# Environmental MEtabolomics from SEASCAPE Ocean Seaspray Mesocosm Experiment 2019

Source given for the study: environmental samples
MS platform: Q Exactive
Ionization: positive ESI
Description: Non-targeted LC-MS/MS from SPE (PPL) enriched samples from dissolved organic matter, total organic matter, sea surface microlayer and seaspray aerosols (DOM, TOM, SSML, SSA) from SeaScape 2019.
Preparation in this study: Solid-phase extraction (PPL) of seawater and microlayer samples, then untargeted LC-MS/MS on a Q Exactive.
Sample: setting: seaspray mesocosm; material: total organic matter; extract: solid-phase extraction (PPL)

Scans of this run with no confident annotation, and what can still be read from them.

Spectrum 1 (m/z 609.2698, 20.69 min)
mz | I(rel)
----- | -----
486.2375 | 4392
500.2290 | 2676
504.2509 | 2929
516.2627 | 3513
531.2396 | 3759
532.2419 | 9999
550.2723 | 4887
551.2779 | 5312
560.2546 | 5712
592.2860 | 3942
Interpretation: The ion is C35H37N4O6+. This scan alone may not settle the call.

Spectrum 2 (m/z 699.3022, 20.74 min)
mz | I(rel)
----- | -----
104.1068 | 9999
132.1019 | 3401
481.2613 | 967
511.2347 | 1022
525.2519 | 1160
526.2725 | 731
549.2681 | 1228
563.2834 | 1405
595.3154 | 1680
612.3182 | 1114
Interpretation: Fragments with one fitting formula: 132.1019 C6H14NO2+, 104.1068 C5H14NO+. No formula scored well. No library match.

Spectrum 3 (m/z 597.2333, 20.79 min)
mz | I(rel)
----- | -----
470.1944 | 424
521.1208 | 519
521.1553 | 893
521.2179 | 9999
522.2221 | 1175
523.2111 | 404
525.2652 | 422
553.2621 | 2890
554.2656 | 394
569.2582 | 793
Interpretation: Ion C33H33N4O7+, likely [M+H]+ of C33H32N4O7; structure open. Class: Tetrapyrroles and derivatives. This scan alone may not settle the call.
Fragment ions: 521.2179 C31H29N4O4+ loss of C2H4O3

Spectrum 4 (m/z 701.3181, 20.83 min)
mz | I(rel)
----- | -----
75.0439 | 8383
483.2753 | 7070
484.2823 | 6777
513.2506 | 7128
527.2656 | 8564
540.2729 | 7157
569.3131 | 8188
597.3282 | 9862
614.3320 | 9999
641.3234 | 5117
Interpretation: Fragments with one fitting formula: 75.0439 C3H7O2+. No formula scored well. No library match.

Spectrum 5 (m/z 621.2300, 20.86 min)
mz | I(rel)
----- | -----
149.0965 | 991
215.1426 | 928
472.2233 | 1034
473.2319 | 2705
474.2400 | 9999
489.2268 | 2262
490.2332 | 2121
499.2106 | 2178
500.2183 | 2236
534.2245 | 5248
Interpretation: Best ion formula, uncertain: C33H34N4NaO7+. This ion alone may not settle the call.
Fragment ions: 149.0965 C10H13O+ | 215.1426 C15H19O+ | 474.2400 C31H33NNaO2+ | 490.2332 C28H32N3O5+

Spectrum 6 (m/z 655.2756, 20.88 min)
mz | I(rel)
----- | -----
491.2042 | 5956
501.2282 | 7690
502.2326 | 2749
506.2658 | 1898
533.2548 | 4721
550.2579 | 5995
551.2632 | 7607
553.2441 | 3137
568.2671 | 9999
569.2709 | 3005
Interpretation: Best ion formula, uncertain: C36H39N4O8+. Class: Tetrapyrroles and derivatives.
Fragment ions: 491.2042 C27H29N3O6+• | 501.2282 C32H29N4O2+ | 533.2548 C33H33N4O3+ | 550.2579 C35H36NO5+ | 553.2441 C32H33N4O5+ | 568.2671 C33H36N4O5+•

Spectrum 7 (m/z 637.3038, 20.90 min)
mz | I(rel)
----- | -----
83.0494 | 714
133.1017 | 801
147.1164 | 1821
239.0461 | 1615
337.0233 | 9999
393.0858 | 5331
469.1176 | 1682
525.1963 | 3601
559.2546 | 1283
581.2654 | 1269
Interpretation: Tentatively CC(C)(C)c1ccc(OP2(=O)OCC3(CO2)COP(=O)(Oc2ccc(C(C)(C)C)cc2C(C)(C)C)OC3)c(C(C)(C)C)c1 (C33H50O8P2, [M+H]+). This scan alone may not settle the call.
Structure candidates for C33H50O8P2 [M+H]+, most likely first: CC(C)(C)c1ccc(OP2(=O)OCC3(CO2)COP(=O)(Oc2ccc(C(C)(C)C)cc2C(C)(C)C)OC3)c(C(C)(C)C)c1 (60%) | none of these (40%)
Fragment ions: 83.0494 C5H7O+ | 133.1017 C10H13+ | 147.1164 C11H15+ | 239.0461 C11H12O4P+ | 337.0233 C11H15O8P2+ | 393.0858 C15H23O8P2+ | 469.1176 C21H27O8P2+

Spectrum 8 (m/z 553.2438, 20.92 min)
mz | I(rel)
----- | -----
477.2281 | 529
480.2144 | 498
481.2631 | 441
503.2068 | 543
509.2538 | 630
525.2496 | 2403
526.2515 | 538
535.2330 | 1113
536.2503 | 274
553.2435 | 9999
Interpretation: Ion C32H33N4O5+, likely [M+H]+ of C32H32N4O5; structure open.
Fragment ions: 477.2281 C30H29N4O2+ loss of C2H4O3 | 480.2144 C29H28N4O3+• | 503.2068 C31H27N4O3+ loss of CH6O2 | 509.2538 C31H33N4O3+ loss of CO2 | 525.2496 C31H33N4O4+ loss of CO | 535.2330 C32H31N4O4+ loss of H2O | 553.2435 C32H33N4O5+ (precursor)
